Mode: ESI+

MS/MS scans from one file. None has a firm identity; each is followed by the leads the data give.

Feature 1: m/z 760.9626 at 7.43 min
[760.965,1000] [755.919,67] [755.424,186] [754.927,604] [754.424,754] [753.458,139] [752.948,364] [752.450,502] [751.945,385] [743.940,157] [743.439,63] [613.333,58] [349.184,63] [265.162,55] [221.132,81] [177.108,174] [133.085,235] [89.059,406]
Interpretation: Small ions: 89.059 C4H9O2+. Often a marker: 89.059 (polyethylene glycol unit); isomers are possible.

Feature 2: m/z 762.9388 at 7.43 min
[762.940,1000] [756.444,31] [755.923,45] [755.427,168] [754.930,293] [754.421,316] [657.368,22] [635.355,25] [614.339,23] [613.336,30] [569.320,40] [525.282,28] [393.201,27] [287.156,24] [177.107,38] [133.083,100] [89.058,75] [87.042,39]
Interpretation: Small ions: 89.058 C4H9O2+. Often a marker: 89.058 (polyethylene glycol unit); isomers are possible.

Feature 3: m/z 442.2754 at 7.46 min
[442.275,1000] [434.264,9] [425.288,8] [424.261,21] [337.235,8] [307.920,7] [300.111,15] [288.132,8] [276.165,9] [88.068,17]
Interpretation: Ion formula probably C21H41NNaO7+. This ion alone may not settle the call.

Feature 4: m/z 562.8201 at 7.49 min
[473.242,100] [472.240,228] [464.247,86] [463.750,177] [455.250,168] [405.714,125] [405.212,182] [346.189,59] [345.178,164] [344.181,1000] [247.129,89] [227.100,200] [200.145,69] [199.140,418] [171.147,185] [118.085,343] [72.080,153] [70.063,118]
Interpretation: Small ions: 118.085 C5H12NO2+, 72.080 C4H10N+.

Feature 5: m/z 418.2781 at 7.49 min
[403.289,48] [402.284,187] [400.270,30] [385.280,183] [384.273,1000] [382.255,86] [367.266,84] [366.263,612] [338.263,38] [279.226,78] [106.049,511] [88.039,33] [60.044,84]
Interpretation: Small ions: 106.049 C3H8NO3+, 60.044 C2H6NO+.

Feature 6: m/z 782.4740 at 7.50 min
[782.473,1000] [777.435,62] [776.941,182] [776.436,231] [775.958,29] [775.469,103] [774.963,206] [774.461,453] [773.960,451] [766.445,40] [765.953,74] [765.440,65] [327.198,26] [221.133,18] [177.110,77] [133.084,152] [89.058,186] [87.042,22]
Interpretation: Precursor loses NH3 to 765.440. Small ions: 89.058 C4H9O2+. Often a marker: 89.058 (polyethylene glycol unit); isomers are possible.

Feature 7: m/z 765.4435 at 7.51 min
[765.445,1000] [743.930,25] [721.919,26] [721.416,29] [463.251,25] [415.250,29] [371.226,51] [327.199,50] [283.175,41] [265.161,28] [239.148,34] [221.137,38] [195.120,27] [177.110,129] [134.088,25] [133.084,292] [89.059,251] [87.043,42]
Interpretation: Small ions: 89.059 C4H9O2+, 87.043 C4H7O2+. Often a marker: 89.059 (polyethylene glycol unit); isomers are possible.

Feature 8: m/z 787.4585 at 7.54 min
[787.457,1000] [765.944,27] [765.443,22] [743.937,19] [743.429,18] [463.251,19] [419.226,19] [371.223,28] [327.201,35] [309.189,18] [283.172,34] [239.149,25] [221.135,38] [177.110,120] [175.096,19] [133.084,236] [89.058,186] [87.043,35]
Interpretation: Small ions: 89.058 C4H9O2+, 87.043 C4H7O2+. Often a marker: 89.058 (polyethylene glycol unit); isomers are possible.

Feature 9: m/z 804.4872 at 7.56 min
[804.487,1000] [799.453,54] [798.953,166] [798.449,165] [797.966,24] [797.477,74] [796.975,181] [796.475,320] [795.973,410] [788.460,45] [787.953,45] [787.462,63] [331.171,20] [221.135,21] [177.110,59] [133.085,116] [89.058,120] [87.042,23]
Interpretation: Small ions: 133.085 C6H13O3+, 89.058 C4H9O2+. Often a marker: 133.085 (polyethylene glycol unit), 89.058 (polyethylene glycol unit); isomers are possible.

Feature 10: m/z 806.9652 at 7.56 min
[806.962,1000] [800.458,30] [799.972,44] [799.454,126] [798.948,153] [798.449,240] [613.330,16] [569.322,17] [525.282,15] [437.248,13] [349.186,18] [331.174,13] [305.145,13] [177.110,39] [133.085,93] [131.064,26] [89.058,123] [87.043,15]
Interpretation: Small ions: 133.085 C6H13O3+, 87.043 C4H7O2+. Often a marker: 133.085 (polyethylene glycol unit); isomers are possible.

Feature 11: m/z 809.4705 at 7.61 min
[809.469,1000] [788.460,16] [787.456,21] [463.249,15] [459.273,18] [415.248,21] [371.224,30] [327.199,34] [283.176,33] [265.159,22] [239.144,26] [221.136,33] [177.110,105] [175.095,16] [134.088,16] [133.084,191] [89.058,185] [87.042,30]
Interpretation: Ion formula probably C36H73O19+. Confidence 0.58.
Chance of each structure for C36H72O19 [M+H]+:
CC(=O)OCCOCCOCCOCCOCCOCCOCCOCCOCCOCCOCCOCCOCCOCCOCCOCCOCCO 0.20
something else 0.80
Assigned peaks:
809.469 precursor
459.273 C20H43O11+
415.248 C18H39O10+
371.224 C16H35O9+
327.199 C14H31O8+
221.136 C10H21O5+
177.110 C8H17O4+
175.095 C8H15O4+
133.084 C6H13O3+
89.058 C4H9O2+

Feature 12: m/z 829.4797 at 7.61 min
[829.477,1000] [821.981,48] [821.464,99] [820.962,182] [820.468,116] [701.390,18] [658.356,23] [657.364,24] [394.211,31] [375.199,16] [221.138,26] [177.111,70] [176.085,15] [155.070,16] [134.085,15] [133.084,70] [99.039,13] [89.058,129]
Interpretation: Small ions: 89.058 C4H9O2+. Often a marker: 89.058 (polyethylene glycol unit); isomers are possible.

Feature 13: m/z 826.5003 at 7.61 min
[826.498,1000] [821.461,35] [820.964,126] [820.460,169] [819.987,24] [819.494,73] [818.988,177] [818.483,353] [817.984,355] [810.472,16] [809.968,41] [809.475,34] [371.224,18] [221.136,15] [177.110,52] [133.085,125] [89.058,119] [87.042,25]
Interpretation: Small ions: 133.085 C6H13O3+, 89.058 C4H9O2+, 87.042 C4H7O2+. Often a marker: 133.085 (polyethylene glycol unit), 89.058 (polyethylene glycol unit); isomers are possible.

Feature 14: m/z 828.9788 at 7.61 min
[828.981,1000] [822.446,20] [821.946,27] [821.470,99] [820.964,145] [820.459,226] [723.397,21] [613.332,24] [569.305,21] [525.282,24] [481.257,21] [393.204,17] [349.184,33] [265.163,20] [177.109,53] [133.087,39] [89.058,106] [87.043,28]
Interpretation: Small ions: 89.058 C4H9O2+, 87.043 C4H7O2+. Often a marker: 89.058 (polyethylene glycol unit); isomers are possible.

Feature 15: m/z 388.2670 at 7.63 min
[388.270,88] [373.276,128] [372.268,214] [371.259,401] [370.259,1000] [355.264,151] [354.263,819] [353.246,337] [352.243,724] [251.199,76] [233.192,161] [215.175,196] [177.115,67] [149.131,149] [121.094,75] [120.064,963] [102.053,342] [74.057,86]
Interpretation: Precursor loses 2 H2O to 352.243. Small ions: 149.131 C11H17+, 120.064 C4H10NO3+, 102.053 C4H8NO2+.

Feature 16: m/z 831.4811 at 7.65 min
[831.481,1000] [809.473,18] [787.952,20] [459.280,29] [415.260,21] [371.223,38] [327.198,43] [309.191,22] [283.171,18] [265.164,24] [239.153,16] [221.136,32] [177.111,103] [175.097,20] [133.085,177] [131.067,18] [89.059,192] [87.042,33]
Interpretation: Small ions: 89.059 C4H9O2+. Often a marker: 89.059 (polyethylene glycol unit); isomers are possible.

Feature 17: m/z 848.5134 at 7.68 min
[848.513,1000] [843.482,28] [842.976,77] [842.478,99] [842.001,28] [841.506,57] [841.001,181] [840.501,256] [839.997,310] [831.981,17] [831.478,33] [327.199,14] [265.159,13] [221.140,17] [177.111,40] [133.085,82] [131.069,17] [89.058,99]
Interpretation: Precursor loses NH3 to 831.478. Small ions: 89.058 C4H9O2+. Often a marker: 89.058 (polyethylene glycol unit); isomers are possible.

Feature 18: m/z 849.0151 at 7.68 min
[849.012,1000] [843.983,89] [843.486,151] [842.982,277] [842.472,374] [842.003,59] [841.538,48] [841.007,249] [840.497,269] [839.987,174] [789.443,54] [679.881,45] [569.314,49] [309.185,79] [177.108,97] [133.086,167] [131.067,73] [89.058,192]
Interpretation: Small ions: 89.058 C4H9O2+. Often a marker: 89.058 (polyethylene glycol unit); isomers are possible.

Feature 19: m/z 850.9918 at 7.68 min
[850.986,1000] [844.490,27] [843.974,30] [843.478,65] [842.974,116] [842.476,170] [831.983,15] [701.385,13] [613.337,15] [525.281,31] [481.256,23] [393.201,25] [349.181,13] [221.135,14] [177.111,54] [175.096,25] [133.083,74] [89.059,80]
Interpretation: Small ions: 89.059 C4H9O2+. Often a marker: 89.059 (polyethylene glycol unit); isomers are possible.

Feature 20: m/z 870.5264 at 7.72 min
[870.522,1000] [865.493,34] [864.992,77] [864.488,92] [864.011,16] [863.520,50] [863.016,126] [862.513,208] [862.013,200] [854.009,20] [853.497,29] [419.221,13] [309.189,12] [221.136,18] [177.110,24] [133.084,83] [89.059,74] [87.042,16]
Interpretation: Precursor loses NH3 to 853.497. Small ions: 89.059 C4H9O2+. Often a marker: 89.059 (polyethylene glycol unit); isomers are possible.

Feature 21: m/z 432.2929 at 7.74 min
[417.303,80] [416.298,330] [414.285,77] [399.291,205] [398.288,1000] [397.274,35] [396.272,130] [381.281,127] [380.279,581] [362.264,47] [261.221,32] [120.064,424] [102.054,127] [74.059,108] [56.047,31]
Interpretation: Ion formula probably C22H42NO7+.

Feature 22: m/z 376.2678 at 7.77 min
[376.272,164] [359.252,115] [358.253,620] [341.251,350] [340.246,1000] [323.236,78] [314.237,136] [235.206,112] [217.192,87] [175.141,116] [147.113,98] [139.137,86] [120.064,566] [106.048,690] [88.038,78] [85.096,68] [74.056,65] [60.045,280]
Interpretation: C19H38NO6+; most likely C19H37NO6 as [M+H]+. No structure assigned. Confidence 0.80.
Chance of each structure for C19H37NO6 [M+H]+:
CC1NC(CCC(O)CCCC(CO)CCC(O)CC(=O)O)CCC1O 0.18
something else 0.82
Assigned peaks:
358.253 C19H36NO5+ (loss of H2O)
340.246 C19H34NO4+ (loss of 2 H2O)
217.192 C16H25+
120.064 C4H10NO3+
106.048 C3H8NO3+
88.038 C3H6NO2+

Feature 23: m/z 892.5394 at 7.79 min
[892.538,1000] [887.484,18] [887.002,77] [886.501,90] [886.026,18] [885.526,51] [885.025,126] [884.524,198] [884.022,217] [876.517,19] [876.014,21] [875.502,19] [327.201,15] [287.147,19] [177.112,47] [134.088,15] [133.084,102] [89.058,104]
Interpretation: Small ions: 89.058 C4H9O2+. Often a marker: 89.058 (polyethylene glycol unit); isomers are possible.

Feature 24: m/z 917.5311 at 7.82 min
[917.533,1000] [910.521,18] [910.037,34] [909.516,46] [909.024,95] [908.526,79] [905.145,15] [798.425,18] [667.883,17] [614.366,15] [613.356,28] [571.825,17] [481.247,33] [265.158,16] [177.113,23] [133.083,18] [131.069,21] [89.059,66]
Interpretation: Small ions: 89.059 C4H9O2+. Often a marker: 89.059 (polyethylene glycol unit); isomers are possible.

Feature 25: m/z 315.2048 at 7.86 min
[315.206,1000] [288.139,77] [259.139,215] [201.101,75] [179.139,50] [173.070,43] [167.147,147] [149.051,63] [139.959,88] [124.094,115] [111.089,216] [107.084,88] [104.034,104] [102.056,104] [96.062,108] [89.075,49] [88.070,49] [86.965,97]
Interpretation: Precursor loses C4H8 to 259.139. Small ions: 107.084 C8H11+.
